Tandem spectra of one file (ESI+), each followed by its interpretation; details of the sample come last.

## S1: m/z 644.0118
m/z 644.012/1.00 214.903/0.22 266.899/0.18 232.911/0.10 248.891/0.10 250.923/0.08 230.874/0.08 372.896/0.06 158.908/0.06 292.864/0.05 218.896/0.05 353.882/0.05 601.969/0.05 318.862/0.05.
Reads as inorganic or metal-containing ion. This scan alone may not settle the call. Observed at 743 s.

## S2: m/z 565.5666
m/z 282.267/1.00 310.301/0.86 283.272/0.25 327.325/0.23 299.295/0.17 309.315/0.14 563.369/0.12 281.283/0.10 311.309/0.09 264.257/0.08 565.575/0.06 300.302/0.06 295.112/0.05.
Formula candidates: C36H73N2O2+, score 0.22. Observed at 684 s.

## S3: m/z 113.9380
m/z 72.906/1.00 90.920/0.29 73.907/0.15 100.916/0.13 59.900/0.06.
Reads as inorganic or metal-containing ion. Observed at 750 s.

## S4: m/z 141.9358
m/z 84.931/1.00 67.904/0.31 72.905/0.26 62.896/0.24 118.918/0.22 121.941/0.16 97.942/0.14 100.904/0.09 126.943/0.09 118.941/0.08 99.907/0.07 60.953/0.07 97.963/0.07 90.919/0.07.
Reads as inorganic or metal-containing ion. Observed at 745 s.

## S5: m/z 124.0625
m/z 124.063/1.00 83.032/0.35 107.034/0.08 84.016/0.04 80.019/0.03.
Best ion formula, uncertain: C4H6N5+. May be an in-source fragment. Observed at 732 s.

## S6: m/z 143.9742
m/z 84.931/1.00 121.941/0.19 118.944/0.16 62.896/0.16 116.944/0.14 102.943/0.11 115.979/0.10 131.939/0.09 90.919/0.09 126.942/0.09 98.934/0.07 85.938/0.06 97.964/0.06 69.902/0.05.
Reads as inorganic or metal-containing ion. Observed at 742 s.

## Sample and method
Sample origin: Cyanobacteria
Instrument: maXis
Sample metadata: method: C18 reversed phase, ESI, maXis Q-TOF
Dataset: Cyanobacteria extracts and fractions - LC-MSMS
